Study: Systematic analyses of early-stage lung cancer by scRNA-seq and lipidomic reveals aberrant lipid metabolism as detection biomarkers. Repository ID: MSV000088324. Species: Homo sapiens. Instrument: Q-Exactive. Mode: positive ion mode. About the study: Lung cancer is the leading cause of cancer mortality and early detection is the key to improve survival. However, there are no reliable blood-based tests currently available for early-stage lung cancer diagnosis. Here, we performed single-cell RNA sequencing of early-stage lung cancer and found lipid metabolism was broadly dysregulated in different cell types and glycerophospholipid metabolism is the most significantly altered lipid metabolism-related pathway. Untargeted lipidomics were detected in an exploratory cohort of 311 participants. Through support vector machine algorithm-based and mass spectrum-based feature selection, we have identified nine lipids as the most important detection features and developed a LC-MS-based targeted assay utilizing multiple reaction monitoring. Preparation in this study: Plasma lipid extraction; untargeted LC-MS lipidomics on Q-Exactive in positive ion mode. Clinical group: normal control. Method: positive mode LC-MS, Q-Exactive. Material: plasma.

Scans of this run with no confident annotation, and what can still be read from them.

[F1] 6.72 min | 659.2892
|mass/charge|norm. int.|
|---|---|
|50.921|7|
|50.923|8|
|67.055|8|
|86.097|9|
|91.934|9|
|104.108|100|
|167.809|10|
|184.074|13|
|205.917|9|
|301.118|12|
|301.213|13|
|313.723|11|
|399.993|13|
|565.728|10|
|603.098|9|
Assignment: Tentative composition C33H50NaO8P2+. Another ion of the same compound would help confirm this.

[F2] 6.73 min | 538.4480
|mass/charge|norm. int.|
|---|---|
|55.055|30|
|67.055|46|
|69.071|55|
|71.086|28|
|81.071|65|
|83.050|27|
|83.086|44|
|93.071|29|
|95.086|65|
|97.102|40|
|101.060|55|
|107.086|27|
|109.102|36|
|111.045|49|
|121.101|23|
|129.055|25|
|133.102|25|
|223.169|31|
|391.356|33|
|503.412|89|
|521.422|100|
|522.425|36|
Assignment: Ion C32H60NO5+, likely [M+NH4]+ of C32H56O5; structure open. A better scan would help confirm this. Estimated probability 0.71.
Fragment ions: m/z 55.055 C4H7+; m/z 67.055 C5H7+; m/z 69.071 C5H9+; m/z 71.086 C5H11+; m/z 81.071 C6H9+; m/z 83.050 C5H7O+; m/z 83.086 C6H11+; m/z 93.071 C7H9+; m/z 95.086 C7H11+; m/z 97.102 C7H13+; m/z 101.060 C5H9O2+; m/z 107.086 C8H11+; m/z 109.102 C8H13+; m/z 111.045 C6H7O2+; m/z 121.101 C9H13+; m/z 129.055 C6H9O3+; m/z 133.102 C10H13+; m/z 223.169 C14H23O2+; m/z 503.412 C32H55O4+ loss of H2O + NH3; m/z 521.422 C32H57O5+ loss of NH3

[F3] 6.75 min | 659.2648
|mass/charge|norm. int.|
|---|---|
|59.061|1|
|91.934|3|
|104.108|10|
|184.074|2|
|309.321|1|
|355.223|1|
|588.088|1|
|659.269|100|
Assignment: Tentative composition C33H50KO7P2+. Another ion of the same compound would help confirm this.

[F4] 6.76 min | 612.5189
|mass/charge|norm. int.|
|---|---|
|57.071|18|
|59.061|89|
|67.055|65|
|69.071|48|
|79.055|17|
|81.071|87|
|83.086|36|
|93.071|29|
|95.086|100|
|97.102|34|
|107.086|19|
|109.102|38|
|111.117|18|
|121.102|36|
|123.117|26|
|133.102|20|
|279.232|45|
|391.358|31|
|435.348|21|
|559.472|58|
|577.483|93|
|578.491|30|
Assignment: Tentative composition C36H70NO6+.
Fragment ions: m/z 57.071 C4H9+; m/z 67.055 C5H7+; m/z 69.071 C5H9+; m/z 79.055 C6H7+; m/z 81.071 C6H9+; m/z 83.086 C6H11+; m/z 93.071 C7H9+; m/z 95.086 C7H11+; m/z 97.102 C7H13+; m/z 107.086 C8H11+; m/z 109.102 C8H13+; m/z 111.117 C8H15+; m/z 121.102 C9H13+; m/z 123.117 C9H15+; m/z 133.102 C10H13+; m/z 279.232 C18H31O2+; m/z 391.358 C26H47O2+; m/z 559.472 C36H63O4+ loss of 2 H2O + NH3; m/z 577.483 C36H65O5+ loss of H2O + NH3; m/z 578.491 C36H66O5+•

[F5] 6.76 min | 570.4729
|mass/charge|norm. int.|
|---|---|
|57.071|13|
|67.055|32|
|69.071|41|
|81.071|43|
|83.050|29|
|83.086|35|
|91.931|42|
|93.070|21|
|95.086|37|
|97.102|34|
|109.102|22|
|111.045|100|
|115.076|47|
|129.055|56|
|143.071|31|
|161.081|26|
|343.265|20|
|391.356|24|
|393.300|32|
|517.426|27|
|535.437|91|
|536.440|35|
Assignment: Candidate ion formulas, none certain: C33H64NO6+ (score 0.66, explains 85%). Top candidate: [M+NH4]+ of C33H60O6. If C33H64NO6+: fragments: 535.437 C33H59O5+, 517.426 C33H57O4+, 391.356 C26H47O2+, 161.081 C7H13O4+, 143.071 C7H11O3+, 129.055 C6H9O3+, 115.076 C6H11O2+, 111.045 C6H7O2+, 109.102 C8H13+, 97.102 C7H13+, 95.086 C7H11+, 93.070 C7H9+, 83.086 C6H11+, 83.050 C5H7O+, 81.071 C6H9+, 69.071 C5H9+, 67.055 C5H7+, 57.071 C4H9+. Precursor loses H2O + NH3 to 535.437.

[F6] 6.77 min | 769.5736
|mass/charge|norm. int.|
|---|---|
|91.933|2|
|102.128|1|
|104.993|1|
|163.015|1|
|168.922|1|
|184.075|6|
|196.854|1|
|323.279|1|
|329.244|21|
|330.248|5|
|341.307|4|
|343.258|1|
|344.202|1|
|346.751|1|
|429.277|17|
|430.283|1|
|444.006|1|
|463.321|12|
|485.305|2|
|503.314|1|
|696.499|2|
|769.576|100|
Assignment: Tentative composition C42H83NaO8P+. Another ion of the same compound would help confirm this. Estimated probability 0.61.
Fragment ions: m/z 163.015 C3H9NaO4P+; m/z 184.075 C9H12O4+•; m/z 341.307 C21H41O3+; m/z 485.305 C24H47NaO6P+; m/z 769.576 precursor

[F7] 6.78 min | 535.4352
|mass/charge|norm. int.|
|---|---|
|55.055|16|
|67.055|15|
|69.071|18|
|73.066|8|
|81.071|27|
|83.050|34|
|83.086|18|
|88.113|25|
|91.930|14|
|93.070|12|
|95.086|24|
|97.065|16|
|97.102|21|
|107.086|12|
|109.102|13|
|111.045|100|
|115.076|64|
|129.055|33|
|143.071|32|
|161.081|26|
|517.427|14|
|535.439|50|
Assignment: Precursor loses H2O to 517.427. Fragments with one fitting formula: 109.102 C8H13+, 107.086 C8H11+, 97.102 C7H13+, 95.086 C7H11+, 93.070 C7H9+, 88.113 C5H14N+, 83.086 C6H11+, 81.071 C6H9+, 69.071 C5H9+, 67.055 C5H7+, 55.055 C4H7+.

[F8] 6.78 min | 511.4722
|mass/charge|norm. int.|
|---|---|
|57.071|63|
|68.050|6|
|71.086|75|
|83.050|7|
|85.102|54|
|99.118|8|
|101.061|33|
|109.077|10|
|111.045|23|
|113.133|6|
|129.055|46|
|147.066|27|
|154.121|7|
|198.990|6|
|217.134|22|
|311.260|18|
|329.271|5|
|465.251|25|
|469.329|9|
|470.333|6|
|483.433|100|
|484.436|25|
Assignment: The ion is C32H63O4+. Estimated probability 0.99.
Fragment ions: m/z 57.071 C4H9+; m/z 71.086 C5H11+; m/z 83.050 C5H7O+; m/z 85.102 C6H13+; m/z 99.118 C7H15+; m/z 101.061 C5H9O2+; m/z 111.045 C6H7O2+; m/z 113.133 C8H17+; m/z 129.055 C6H9O3+; m/z 147.066 C6H11O4+; m/z 311.260 C19H35O3+; m/z 329.271 C19H37O4+

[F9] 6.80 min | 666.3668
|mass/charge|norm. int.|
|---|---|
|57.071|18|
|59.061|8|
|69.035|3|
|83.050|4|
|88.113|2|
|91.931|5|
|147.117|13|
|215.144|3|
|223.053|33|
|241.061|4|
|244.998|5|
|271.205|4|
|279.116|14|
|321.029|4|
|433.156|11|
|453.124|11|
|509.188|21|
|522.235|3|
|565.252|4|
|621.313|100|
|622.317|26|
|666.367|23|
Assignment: Precursor loses C2H7N to 621.313. Fragments with one fitting formula: 147.117 C11H15+, 59.061 C2H7N2+, 57.071 C4H9+.

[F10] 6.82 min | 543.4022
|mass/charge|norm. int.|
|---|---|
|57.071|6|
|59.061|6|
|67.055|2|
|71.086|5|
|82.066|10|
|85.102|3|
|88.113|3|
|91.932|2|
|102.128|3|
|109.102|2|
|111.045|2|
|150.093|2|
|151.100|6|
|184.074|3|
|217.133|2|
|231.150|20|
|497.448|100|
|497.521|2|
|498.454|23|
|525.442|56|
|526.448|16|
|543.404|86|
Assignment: Tentative composition C32H56NaO5+. Another ion of the same compound would help confirm this. Some main peaks are unassigned, so the spectrum may be mixed.

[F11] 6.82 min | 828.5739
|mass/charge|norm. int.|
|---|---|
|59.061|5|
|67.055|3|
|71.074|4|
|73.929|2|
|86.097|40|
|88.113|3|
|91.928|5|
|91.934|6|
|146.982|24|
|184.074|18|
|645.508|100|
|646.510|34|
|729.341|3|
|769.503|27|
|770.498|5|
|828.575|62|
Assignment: Tentatively the lipid PC 35:1;O2 (C43H84NO10P, [M+Na]+). Estimated probability 0.58.
Fragment ions: m/z 86.097 C5H12N+; m/z 146.982 C2H5NaO4P+; m/z 769.503 C40H75NaO10P+ loss of C3H9N; m/z 770.498 C39H74NNaO10P+ loss of C4H10; m/z 828.575 precursor

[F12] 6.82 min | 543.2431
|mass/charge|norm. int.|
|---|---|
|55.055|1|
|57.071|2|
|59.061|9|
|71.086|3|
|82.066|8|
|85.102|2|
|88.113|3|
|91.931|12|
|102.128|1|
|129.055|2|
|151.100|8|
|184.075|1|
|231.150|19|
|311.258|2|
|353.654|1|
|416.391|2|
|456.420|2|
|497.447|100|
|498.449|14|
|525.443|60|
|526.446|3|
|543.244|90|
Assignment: Fragments with one fitting formula: 82.066 C5H8N+, 59.061 C2H7N2+.

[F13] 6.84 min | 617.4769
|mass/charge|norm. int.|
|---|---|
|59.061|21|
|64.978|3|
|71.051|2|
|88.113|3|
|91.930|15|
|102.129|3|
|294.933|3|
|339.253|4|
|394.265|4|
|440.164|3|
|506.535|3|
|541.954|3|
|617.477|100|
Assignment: Tentative composition C36H66NaO6+. A better scan would help confirm this.

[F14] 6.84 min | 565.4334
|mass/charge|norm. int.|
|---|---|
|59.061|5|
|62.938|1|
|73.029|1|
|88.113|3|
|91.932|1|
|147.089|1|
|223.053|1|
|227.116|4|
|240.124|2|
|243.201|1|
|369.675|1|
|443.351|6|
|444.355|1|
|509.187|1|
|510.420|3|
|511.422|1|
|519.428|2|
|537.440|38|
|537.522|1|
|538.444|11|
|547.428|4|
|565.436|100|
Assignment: Candidate ion formulas, none certain: C31H57N4O5+ (score 0.13, explains 78%). Precursor loses CO to 537.440. Fragments with one fitting formula: 88.113 C5H14N+, 59.061 C2H7N2+.

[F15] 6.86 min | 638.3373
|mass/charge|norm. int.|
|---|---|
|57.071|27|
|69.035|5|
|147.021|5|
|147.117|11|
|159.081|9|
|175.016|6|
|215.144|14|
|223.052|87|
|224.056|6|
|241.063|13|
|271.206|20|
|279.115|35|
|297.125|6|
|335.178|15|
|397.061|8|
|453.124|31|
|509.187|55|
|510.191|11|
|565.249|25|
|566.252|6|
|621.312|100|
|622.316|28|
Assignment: [M+NH4]+ of C33H50O7P2; best candidate, uncertain: CC(C)(C)c1ccc(OP2OCC3(CO2)COP(=O)(Oc2ccc(C(C)(C)C)cc2C(C)(C)C)OC3)c(C(C)(C)C)c1. Estimated probability 0.55.
Fragment ions: m/z 57.071 C4H9+; m/z 147.021 C5H8O3P+; m/z 147.117 C11H15+; m/z 159.081 C11H11O+; m/z 175.016 C6H8O4P+; m/z 215.144 C15H19O+; m/z 241.063 C11H14O4P+; m/z 271.206 C19H27O+; m/z 297.125 C15H22O4P+; m/z 397.061 C17H19O7P2+; m/z 453.124 C21H27O7P2+; m/z 509.187 C25H35O7P2+; m/z 565.249 C29H43O7P2+ loss of C4H11N; m/z 621.312 C33H51O7P2+ loss of NH3
Possible structures for C33H50O7P2 [M+NH4]+ (probability): 55% CC(C)(C)c1ccc(OP2OCC3(CO2)COP(=O)(Oc2ccc(C(C)(C)C)cc2C(C)(C)C)OC3)c(C(C)(C)C)c1; 45% none of these
